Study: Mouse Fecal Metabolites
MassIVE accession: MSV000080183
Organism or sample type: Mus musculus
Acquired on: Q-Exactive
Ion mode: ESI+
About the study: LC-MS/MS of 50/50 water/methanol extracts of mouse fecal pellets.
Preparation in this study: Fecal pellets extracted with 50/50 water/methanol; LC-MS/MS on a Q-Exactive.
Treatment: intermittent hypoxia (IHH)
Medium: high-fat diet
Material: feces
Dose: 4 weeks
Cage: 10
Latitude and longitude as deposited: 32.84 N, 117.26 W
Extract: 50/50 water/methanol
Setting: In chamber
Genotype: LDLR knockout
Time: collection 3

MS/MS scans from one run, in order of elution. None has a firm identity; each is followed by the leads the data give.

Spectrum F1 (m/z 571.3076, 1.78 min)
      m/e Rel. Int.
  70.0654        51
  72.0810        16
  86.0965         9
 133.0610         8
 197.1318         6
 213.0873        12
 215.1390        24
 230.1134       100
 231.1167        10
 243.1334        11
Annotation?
Tentative composition C25H43N6O9+. Another ion of the same compound would help confirm this.
Peaks: 243.1334 C11H19N2O4+; 230.1134 C9H16N3O4+; 215.1390 C10H19N2O3+; 197.1318 C15H17+; 133.0610 C4H9N2O3+; 86.0965 C5H12N+; 72.0810 C4H10N+; 70.0654 C4H8N+

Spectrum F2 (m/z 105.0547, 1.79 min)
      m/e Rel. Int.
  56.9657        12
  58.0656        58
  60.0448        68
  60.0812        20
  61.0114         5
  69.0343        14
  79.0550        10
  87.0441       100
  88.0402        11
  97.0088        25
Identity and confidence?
Likely formula C4H8O3 ([M+H]+, ion C4H9O3+).

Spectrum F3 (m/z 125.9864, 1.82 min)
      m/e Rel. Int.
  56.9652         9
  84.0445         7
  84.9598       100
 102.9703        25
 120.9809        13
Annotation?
Likely calcium adduct ion: CaC3H4NO2+.

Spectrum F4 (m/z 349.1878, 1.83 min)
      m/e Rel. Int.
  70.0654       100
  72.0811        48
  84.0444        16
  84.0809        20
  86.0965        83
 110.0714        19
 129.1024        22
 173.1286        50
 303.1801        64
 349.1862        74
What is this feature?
Tentative composition C17H25N4O4+. Another ion of the same compound would help confirm this.
Peaks: 349.1862 precursor; 303.1801 C16H23N4O2+ (loss of CH2O2); 173.1286 C8H17N2O2+ (loss of C9H8N2O2); 129.1024 C6H13N2O+; 110.0714 C5H8N3+; 86.0965 C5H12N+; 84.0809 C5H10N+; 84.0444 C4H6NO+; 72.0811 C4H10N+; 70.0654 C4H8N+

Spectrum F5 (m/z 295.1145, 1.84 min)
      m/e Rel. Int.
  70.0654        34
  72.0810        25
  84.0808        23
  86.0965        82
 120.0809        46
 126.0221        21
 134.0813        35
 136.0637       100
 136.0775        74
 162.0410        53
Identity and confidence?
Tentative composition C11H15N6O4+.
Peaks: 162.0410 C6H4N5O+ (loss of C5H11NO3); 136.0637 C7H8N2O+•; 134.0813 C5H12NO3+ (loss of C6H3N5O); 120.0809 C8H10N+ (loss of C3H5N5O4); 86.0965 C5H12N+; 84.0808 C5H10N+; 72.0810 C4H10N+; 70.0654 C4H8N+

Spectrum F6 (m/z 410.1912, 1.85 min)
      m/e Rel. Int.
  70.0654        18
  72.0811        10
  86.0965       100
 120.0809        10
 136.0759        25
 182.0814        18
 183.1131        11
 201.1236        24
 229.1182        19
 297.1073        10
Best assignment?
[M+H]+ of C19H27N3O7; a weak lead is Ile-Asp-Tyr, CCC(C)C(N)C(=O)NC(CC(=O)O)C(=O)NC(Cc1ccc(O)cc1)C(=O)O or something close to it. Class: Polypeptides.
Peaks: 297.1073 C13H17N2O6+ (loss of C6H11NO); 229.1182 C10H17N2O4+ (loss of C9H11NO3); 201.1236 C9H17N2O3+; 183.1131 C9H15N2O2+; 182.0814 C9H12NO3+; 136.0759 C8H10NO+; 120.0809 C8H10N+; 86.0965 C5H12N+; 72.0811 C4H10N+; 70.0654 C4H8N+
Ranked candidates for C19H27N3O7 [M+H]+: 37% Ile-Asp-Tyr, CCC(C)C(N)C(=O)NC(CC(=O)O)C(=O)NC(Cc1ccc(O)cc1)C(=O)O; 8% Leu-Asp-Tyr, CC(C)CC(N)C(=O)NC(CC(=O)O)C(=O)NC(Cc1ccc(O)cc1)C(=O)O; 55% other

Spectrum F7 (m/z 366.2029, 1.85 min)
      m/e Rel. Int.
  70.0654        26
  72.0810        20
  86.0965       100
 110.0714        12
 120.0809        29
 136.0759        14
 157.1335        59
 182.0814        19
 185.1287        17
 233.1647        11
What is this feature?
[M+H]+ of C18H27N3O5; a weak lead is Ala-Ile-Tyr, CCC(C)C(NC(=O)C(C)N)C(=O)NC(Cc1ccc(O)cc1)C(=O)O or something close to it. Class: Polypeptides.
Peaks: 233.1647 C14H21N2O+ (loss of C4H7NO4); 185.1287 C9H17N2O2+ (loss of C9H11NO3); 182.0814 C9H12NO3+ (loss of C9H16N2O2); 157.1335 C8H17N2O+; 136.0759 C8H10NO+; 120.0809 C8H10N+; 110.0714 C5H8N3+; 86.0965 C5H12N+; 72.0810 C4H10N+; 70.0654 C4H8N+
Ranked candidates for C18H27N3O5 [M+H]+: 17% Ile-Ala-Tyr, CCC(C)C(N)C(=O)NC(C)C(=O)NC(Cc1ccc(O)cc1)C(=O)O; 10% Ala-Ile-Tyr, CCC(C)C(NC(=O)C(C)N)C(=O)NC(Cc1ccc(O)cc1)C(=O)O; 6% Leu-Ala-Tyr, CC(C)CC(N)C(=O)NC(C)C(=O)NC(Cc1ccc(O)cc1)C(=O)O; 67% other

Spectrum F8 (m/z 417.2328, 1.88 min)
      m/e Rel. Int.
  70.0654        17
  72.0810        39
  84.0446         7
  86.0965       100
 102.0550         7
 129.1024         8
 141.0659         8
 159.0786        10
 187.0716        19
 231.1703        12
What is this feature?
Likely formula C18H32N4O7 ([M+H]+, ion C18H33N4O7+). This scan alone may not settle the call.
Peaks: 231.1703 C11H23N2O3+ (loss of C7H10N2O4); 187.0716 C7H11N2O4+; 159.0786 C9H9N3+•; 141.0659 C6H9N2O2+; 129.1024 C6H13N2O+; 102.0550 C4H8NO2+; 86.0965 C5H12N+; 84.0446 C4H6NO+; 72.0810 C4H10N+; 70.0654 C4H8N+

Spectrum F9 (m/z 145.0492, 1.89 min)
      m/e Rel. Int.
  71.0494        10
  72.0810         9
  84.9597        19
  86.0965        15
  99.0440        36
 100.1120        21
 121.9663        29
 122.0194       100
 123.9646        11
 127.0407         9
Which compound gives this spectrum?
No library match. No formula scored well. Losses from the precursor: CH2O2 to 99.0440.

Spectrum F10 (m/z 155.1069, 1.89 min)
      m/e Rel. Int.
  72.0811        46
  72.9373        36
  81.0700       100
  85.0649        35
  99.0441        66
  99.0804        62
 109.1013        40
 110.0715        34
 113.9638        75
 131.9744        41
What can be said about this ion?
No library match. No formula scored well. Losses from the precursor: CH2O2 to 109.1013, C4H8 to 99.0441. Fragments with one fitting formula: 109.1013 C8H13+, 81.0700 C6H9+.

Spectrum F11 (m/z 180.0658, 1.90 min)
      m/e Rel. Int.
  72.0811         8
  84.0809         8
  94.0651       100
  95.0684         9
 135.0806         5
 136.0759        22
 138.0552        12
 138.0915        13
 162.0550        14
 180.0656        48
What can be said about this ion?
Likely 4-Acetamidobenzoic acid, CC(=O)Nc1ccc(C(=O)O)cc1 (C9H9NO3, [M+H]+).
Peaks: 180.0656 precursor; 162.0550 C9H8NO2+ (loss of H2O); 138.0552 C7H8NO2+ (loss of C2H2O); 136.0759 C8H10NO+ (loss of CO2); 94.0651 C6H8N+ (loss of C3H2O3)
Ranked candidates for C9H9NO3 [M+H]+: 88% 4-Acetamidobenzoic acid, CC(=O)Nc1ccc(C(=O)O)cc1; 12% other

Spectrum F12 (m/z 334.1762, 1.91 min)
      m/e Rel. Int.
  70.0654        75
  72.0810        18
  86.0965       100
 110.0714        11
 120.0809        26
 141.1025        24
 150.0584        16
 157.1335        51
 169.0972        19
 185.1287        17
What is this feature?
Tentative composition C17H24N3O4+.
Peaks: 185.1287 C9H17N2O2+ (loss of C8H7NO2); 169.0972 C8H13N2O2+ (loss of C9H11NO2); 157.1335 C8H17N2O+ (loss of C9H7NO3); 141.1025 C7H13N2O+ (loss of C10H11NO3); 120.0809 C8H10N+; 110.0714 C5H8N3+; 86.0965 C5H12N+; 72.0810 C4H10N+; 70.0654 C4H8N+

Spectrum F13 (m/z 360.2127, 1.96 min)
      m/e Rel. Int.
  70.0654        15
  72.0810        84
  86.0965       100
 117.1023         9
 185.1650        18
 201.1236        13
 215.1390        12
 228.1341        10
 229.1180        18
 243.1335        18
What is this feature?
Likely formula C16H29N3O6 ([M+H]+, ion C16H30N3O6+).
Peaks: 243.1335 C11H19N2O4+ (loss of C5H11NO2); 229.1180 C10H17N2O4+ (loss of C6H13NO2); 228.1341 C10H18N3O3+ (loss of C6H12O3); 215.1390 C10H19N2O3+ (loss of C6H11NO3); 201.1236 C9H17N2O3+ (loss of C7H13NO3); 185.1650 C10H21N2O+ (loss of C6H9NO5); 117.1023 C5H13N2O+; 86.0965 C5H12N+; 72.0810 C4H10N+; 70.0654 C4H8N+
Ranked candidates for C16H29N3O6 [M+H]+: 7% Val-Glu-Ile, CCC(C)C(NC(=O)C(CCC(=O)O)NC(=O)C(N)C(C)C)C(=O)O; 3% Glu-Val-Ile, CCC(C)C(NC(=O)C(NC(=O)C(N)CCC(=O)O)C(C)C)C(=O)O; 90% other

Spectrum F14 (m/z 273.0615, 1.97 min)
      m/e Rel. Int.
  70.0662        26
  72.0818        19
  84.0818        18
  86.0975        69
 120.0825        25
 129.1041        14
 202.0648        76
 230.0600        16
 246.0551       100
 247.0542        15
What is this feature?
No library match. No formula scored well. Fragments with one fitting formula: 72.0818 C4H10N+, 70.0662 C4H8N+. Often a marker: 70.0662 (proline immonium); isomers are possible.

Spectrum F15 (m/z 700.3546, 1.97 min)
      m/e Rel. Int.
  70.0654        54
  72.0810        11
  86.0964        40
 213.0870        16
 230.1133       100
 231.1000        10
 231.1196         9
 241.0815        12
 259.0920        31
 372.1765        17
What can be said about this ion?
Likely formula C30H49N7O12 ([M+H]+, ion C30H50N7O12+). This scan alone may not settle the call.
Peaks: 259.0920 C10H15N2O6+; 241.0815 C10H13N2O5+; 231.1000 C10H11N6O+; 230.1133 C9H16N3O4+; 86.0964 C5H12N+; 72.0810 C4H10N+; 70.0654 C4H8N+
Ranked candidates for C30H49N7O12 [M+H]+: 43% CCC(C)C(NC(=O)C(CCC(=O)O)NC(=O)C(N)CCC(=O)O)C(=O)NC(C(=O)N1CCCC1C(=O)NC(CC(N)=O)C(=O)O)C(C)C; 57% other

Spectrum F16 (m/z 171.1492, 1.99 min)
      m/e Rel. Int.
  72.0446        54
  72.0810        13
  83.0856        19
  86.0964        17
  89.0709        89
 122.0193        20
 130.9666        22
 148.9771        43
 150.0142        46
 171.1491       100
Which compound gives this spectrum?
Tentatively 3-Cyclohexyl-1,1-dimethylurea, CN(C)C(=O)NC1CCCCC1 (C9H18N2O, [M+H]+).
Peaks: 171.1491 precursor; 89.0709 C3H9N2O+ (loss of C6H10); 86.0964 C5H12N+ (loss of C4H7NO); 83.0856 C6H11+ (loss of C3H8N2O); 72.0810 C4H10N+ (loss of C5H9NO); 72.0446 C3H6NO+ (loss of C6H13N)
Ranked candidates for C9H18N2O [M+H]+: 61% 3-Cyclohexyl-1,1-dimethylurea, CN(C)C(=O)NC1CCCCC1; 39% other

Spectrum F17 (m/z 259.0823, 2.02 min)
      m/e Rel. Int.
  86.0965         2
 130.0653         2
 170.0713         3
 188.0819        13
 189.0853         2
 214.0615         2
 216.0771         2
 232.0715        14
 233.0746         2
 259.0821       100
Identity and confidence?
Likely formula C12H10N4O3 ([M+H]+, ion C12H11N4O3+). Class: Pteridines and derivatives.
Peaks: 259.0821 precursor; 232.0715 C11H10N3O3+ (loss of HCN); 216.0771 C11H10N3O2+ (loss of HNCO); 214.0615 C11H8N3O2+ (loss of CH3NO); 188.0819 C10H10N3O+ (loss of C2HNO2); 170.0713 C10H8N3+ (loss of C2H3NO3); 130.0653 C9H8N+ (loss of C3H3N3O3)
Ranked candidates for C12H10N4O3 [M+H]+: 17% 11-hydroxylumichrome, Cc1cc2nc3[nH]c(=O)[nH]c(=O)c3nc2cc1CO; 4% 8-methoxy-7-methyl-1H-benzo[g]pteridine-2,4-dione, COc1cc2nc3[nH]c(=O)[nH]c(=O)c3nc2cc1C; 3% 8-(hydroxymethyl)-7-methyl-1H-benzo[g]pteridine-2,4-dione, Cc1cc2nc3c(=O)[nH]c(=O)nc-3[nH]c2cc1CO (in silico); 76% other

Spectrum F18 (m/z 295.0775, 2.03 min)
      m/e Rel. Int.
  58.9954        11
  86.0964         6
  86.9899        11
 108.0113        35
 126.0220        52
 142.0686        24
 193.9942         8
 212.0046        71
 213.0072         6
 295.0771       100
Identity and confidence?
Likely formula C10H18N2O4S2 ([M+H]+, ion C10H19N2O4S2+). Class: Carboxylic acids and derivatives.
Peaks: 295.0771 precursor; 212.0046 C5H10NO4S2+ (loss of C5H9N); 193.9942 C5H8NO3S2+ (loss of C5H11NO); 142.0686 C7H12NS+ (loss of C3H7NO4S); 126.0220 C2H8NO3S+ (loss of C8H11NOS); 108.0113 C2H6NO2S+ (loss of C8H13NO2S); 86.9899 C3H3OS+; 86.0964 C5H12N+; 58.9954 C2H3S+
Ranked candidates for C10H18N2O4S2 [M+H]+: 48% CCC(C)C1=NC(C(=O)NCCS(=O)(=O)O)CS1; 52% other

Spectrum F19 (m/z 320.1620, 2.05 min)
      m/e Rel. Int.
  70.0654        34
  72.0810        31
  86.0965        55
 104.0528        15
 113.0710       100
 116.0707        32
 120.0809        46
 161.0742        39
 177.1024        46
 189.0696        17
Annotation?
Tentative composition C13H26N3O4S+.
Peaks: 189.0696 C7H13N2O2S+ (loss of C6H13NO2); 177.1024 C10H13N2O+ (loss of C3H13NO3S); 161.0742 C6H13N2OS+ (loss of C7H13NO3); 120.0809 C8H10N+; 116.0707 C5H10NO2+; 113.0710 C5H9N2O+; 104.0528 C4H10NS+; 86.0965 C5H12N+; 72.0810 C4H10N+; 70.0654 C4H8N+
Ranked candidates for C13H25N3O4S [M+H]+: 12% Gly-Met-Ile, CCC(C)C(NC(=O)C(CCSC)NC(=O)CN)C(=O)O; 88% other

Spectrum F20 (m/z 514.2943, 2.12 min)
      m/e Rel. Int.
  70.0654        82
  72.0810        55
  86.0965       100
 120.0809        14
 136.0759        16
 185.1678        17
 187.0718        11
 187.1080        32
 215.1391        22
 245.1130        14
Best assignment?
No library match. No formula scored well. Fragments with one fitting formula: 120.0809 C8H10N+, 86.0965 C5H12N+, 72.0810 C4H10N+, 70.0654 C4H8N+. Often a marker: 86.0965 (leucine or isoleucine immonium), 70.0654 (proline immonium); isomers are possible.

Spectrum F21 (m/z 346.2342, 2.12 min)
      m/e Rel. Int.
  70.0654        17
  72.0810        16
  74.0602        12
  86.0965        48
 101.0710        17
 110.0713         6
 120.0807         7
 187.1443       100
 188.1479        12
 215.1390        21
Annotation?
[M+H]+ of C16H31N3O5; a weak lead is Thr-Leu-Ile, CCC(C)C(NC(=O)C(CC(C)C)NC(=O)C(N)C(C)O)C(=O)O or something close to it. Class: Polypeptides.
Peaks: 215.1390 C10H19N2O3+ (loss of C6H13NO2); 187.1443 C9H19N2O2+ (loss of C7H13NO3); 120.0807 C8H10N+; 110.0713 C5H8N3+; 101.0710 C4H9N2O+; 86.0965 C5H12N+; 74.0602 C3H8NO+; 72.0810 C4H10N+; 70.0654 C4H8N+
Ranked candidates for C16H31N3O5 [M+H]+: 13% Thr-Ile-Ile, CCC(C)C(NC(=O)C(NC(=O)C(N)C(C)O)C(C)CC)C(=O)O; 7% Thr-Ile-Leu, CCC(C)C(NC(=O)C(N)C(C)O)C(=O)NC(CC(C)C)C(=O)O; 5% Thr-Leu-Ile, CCC(C)C(NC(=O)C(CC(C)C)NC(=O)C(N)C(C)O)C(=O)O; 75% other

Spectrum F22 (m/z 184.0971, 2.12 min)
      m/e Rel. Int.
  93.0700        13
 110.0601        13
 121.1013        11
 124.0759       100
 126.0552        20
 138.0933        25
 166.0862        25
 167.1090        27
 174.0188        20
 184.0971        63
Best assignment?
Likely formula C9H13NO3 ([M+H]+, ion C9H14NO3+).
Peaks: 184.0971 precursor; 166.0862 C9H12NO2+ (loss of H2O); 126.0552 C6H8NO2+ (loss of C3H6O); 124.0759 C7H10NO+ (loss of C2H4O2); 110.0601 C6H8NO+ (loss of C3H6O2); 93.0700 C7H9+ (loss of C2H5NO3)
Ranked candidates for C9H13NO3 [M+H]+: 7% CC1(C)OC(=O)C2C(=O)NCCC21; 4% O=C(O)CC12CCCN1C(=O)CC2 (in silico); 89% other

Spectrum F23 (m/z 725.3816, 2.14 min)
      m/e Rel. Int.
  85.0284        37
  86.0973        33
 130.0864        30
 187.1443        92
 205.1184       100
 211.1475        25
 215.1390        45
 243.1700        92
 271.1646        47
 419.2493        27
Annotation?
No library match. No formula scored well. Fragments with one fitting formula: 86.0973 C5H12N+, 85.0284 C4H5O2+. Often a marker: 86.0973 (leucine or isoleucine immonium); isomers are possible.

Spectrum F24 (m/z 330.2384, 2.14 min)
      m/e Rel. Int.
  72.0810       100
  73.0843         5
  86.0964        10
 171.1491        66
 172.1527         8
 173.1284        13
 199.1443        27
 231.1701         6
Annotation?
Likely formula C16H31N3O4 ([M+H]+, ion C16H32N3O4+).
Peaks: 231.1701 C11H23N2O3+ (loss of C5H9NO); 199.1443 C10H19N2O2+ (loss of C6H13NO2); 173.1284 C8H17N2O2+ (loss of C8H15NO2); 171.1491 C9H19N2O+ (loss of C7H13NO3); 86.0964 C5H12N+; 72.0810 C4H10N+
Ranked candidates for C16H31N3O4 [M+H]+: 29% Val-Val-Leu, CC(C)CC(NC(=O)C(NC(=O)C(N)C(C)C)C(C)C)C(=O)O; 18% Val-Val-Ile, CCC(C)C(NC(=O)C(NC(=O)C(N)C(C)C)C(C)C)C(=O)O; 53% other

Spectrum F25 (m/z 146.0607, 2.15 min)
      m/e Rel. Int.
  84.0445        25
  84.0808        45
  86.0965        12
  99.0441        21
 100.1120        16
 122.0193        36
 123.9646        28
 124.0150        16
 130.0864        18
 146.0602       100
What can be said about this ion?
Tentative composition C9H8NO+. Much of the strong signal is not assigned to this ion.

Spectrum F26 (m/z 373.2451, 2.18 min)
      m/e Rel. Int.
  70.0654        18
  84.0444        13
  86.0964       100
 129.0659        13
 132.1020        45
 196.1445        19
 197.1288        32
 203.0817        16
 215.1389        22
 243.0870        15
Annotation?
[M+H]+ of C17H32N4O5; a weak lead is Gln-Leu-Ile, CCC(C)C(NC(=O)C(CC(C)C)NC(=O)C(N)CCC(N)=O)C(=O)O or something close to it.
Peaks: 215.1389 C10H19N2O3+ (loss of C7H14N2O2); 203.0817 C11H11N2O2+ (loss of C6H22N2O3); 197.1288 C10H17N2O2+ (loss of C7H16N2O3); 196.1445 C10H18N3O+ (loss of C7H15NO4); 132.1020 C6H14NO2+; 129.0659 C5H9N2O2+; 86.0964 C5H12N+; 84.0444 C4H6NO+; 70.0654 C4H8N+
Ranked candidates for C17H32N4O5 [M+H]+: 8% Gln-Ile-Leu, CCC(C)C(NC(=O)C(N)CCC(N)=O)C(=O)NC(CC(C)C)C(=O)O; 5% Gln-Leu-Ile, CCC(C)C(NC(=O)C(CC(C)C)NC(=O)C(N)CCC(N)=O)C(=O)O; 5% Gln-Leu-Leu, CC(C)CC(NC(=O)C(CC(C)C)NC(=O)C(N)CCC(N)=O)C(=O)O; 82% other

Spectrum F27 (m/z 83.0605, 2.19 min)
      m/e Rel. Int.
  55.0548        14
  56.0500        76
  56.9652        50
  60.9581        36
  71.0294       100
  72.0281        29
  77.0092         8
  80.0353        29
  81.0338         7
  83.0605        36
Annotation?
The ion is C4H7N2+. This scan alone may not settle the call. Much of the strong signal is not assigned to this ion.

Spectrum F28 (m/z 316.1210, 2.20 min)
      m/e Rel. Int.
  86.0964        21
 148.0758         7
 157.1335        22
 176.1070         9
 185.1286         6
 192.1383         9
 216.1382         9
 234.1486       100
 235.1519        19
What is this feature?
Tentative composition C14H22NO5S+.
Peaks: 234.1486 C14H20NO2+ (loss of H2O3S); 216.1382 C14H18NO+ (loss of H4O4S); 192.1383 C12H18NO+ (loss of C2H4O4S); 176.1070 C11H14NO+ (loss of C3H8O4S); 148.0758 C9H10NO+ (loss of C5H12O4S); 86.0964 C5H12N+

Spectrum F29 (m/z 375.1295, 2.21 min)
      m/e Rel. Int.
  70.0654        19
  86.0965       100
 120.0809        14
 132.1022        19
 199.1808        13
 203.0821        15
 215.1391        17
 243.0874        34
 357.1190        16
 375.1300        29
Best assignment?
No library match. Formula candidates: C15H24N2O7P+ 0.25. Losses from the precursor: H2O to 357.1190, C5H8O4 to 243.0874. Fragments with one fitting formula: 120.0809 C8H10N+, 86.0965 C5H12N+, 70.0654 C4H8N+. Often a marker: 86.0965 (leucine or isoleucine immonium), 70.0654 (proline immonium); isomers are possible.

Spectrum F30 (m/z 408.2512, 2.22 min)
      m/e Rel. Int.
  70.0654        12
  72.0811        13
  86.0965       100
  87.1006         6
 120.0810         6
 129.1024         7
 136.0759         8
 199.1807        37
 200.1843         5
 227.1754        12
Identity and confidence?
[M+H]+ of C21H33N3O5; a weak lead is Leu-Ile-Tyr, CCC(C)C(NC(=O)C(N)CC(C)C)C(=O)NC(Cc1ccc(O)cc1)C(=O)O or something close to it. Class: Polypeptides.
Peaks: 227.1754 C12H23N2O2+ (loss of C9H11NO3); 199.1807 C11H23N2O+; 136.0759 C8H10NO+; 129.1024 C6H13N2O+; 120.0810 C8H10N+; 86.0965 C5H12N+; 72.0811 C4H10N+; 70.0654 C4H8N+
Ranked candidates for C21H33N3O5 [M+H]+: 5% Leu-Ile-Tyr, CCC(C)C(NC(=O)C(N)CC(C)C)C(=O)NC(Cc1ccc(O)cc1)C(=O)O; 5% Leu-Leu-Tyr, CC(C)CC(N)C(=O)NC(CC(C)C)C(=O)NC(Cc1ccc(O)cc1)C(=O)O; 3% Ile-Ile-Tyr, CCC(C)C(N)C(=O)NC(C(=O)NC(Cc1ccc(O)cc1)C(=O)O)C(C)CC; 3% Ile-Leu-Tyr, CCC(C)C(N)C(=O)NC(CC(C)C)C(=O)NC(Cc1ccc(O)cc1)C(=O)O; 84% other

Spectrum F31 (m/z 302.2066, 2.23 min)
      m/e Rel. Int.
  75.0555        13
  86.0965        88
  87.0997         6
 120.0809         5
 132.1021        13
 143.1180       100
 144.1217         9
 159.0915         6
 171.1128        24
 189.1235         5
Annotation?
[M+H]+ of C14H27N3O4; a weak lead is Gly-Leu-Ile, CCC(C)C(NC(=O)C(CC(C)C)NC(=O)CN)C(=O)O or something close to it.
Peaks: 189.1235 C8H17N2O3+ (loss of C6H11NO); 171.1128 C8H15N2O2+ (loss of C6H13NO2); 159.0915 C10H11N2+ (loss of C4H17NO4); 143.1180 C7H15N2O+ (loss of C7H13NO3); 132.1021 C6H14NO2+ (loss of C8H14N2O2); 120.0809 C8H10N+ (loss of C6H18N2O4); 86.0965 C5H12N+; 75.0555 C2H7N2O+
Ranked candidates for C14H27N3O4 [M+H]+: 17% Gly-Ile-Ile, CCC(C)C(NC(=O)C(NC(=O)CN)C(C)CC)C(=O)O; 5% Gly-Leu-Ile, CCC(C)C(NC(=O)C(CC(C)C)NC(=O)CN)C(=O)O; 4% Gly-Ile-Leu, CCC(C)C(NC(=O)CN)C(=O)NC(CC(C)C)C(=O)O; 74% other

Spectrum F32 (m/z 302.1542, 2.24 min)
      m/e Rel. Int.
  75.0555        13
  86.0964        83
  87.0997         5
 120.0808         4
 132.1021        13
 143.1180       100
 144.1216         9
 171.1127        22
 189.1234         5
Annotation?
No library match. No formula scored well. Fragments with one fitting formula: 86.0964 C5H12N+, 75.0555 C2H7N2O+. Often a marker: 86.0964 (leucine or isoleucine immonium); isomers are possible.

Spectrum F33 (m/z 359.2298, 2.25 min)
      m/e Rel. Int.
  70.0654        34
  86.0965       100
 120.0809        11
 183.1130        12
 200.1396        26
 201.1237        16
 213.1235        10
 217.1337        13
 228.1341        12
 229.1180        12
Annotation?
[M+H]+ of C16H30N4O5; a weak lead is Asn-Leu-Ile, CCC(C)C(NC(=O)C(CC(C)C)NC(=O)C(N)CC(N)=O)C(=O)O or something close to it. Class: Polypeptides.
Peaks: 229.1180 C10H17N2O4+ (loss of C6H14N2O); 228.1341 C10H18N3O3+ (loss of C6H13NO2); 217.1337 C13H17N2O+ (loss of C3H14N2O4); 213.1235 C10H17N2O3+ (loss of C6H14N2O2); 201.1237 C9H17N2O3+ (loss of C7H14N2O2); 200.1396 C9H18N3O2+ (loss of C7H13NO3); 183.1130 C9H15N2O2+ (loss of C7H16N2O3); 120.0809 C8H10N+; 86.0965 C5H12N+; 70.0654 C4H8N+

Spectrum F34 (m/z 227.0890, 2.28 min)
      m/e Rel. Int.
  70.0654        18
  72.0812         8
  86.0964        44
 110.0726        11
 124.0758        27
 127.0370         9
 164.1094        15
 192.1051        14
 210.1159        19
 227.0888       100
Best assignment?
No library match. No formula scored well. Fragments with one fitting formula: 72.0812 C4H10N+, 70.0654 C4H8N+. Often a marker: 70.0654 (proline immonium); isomers are possible.
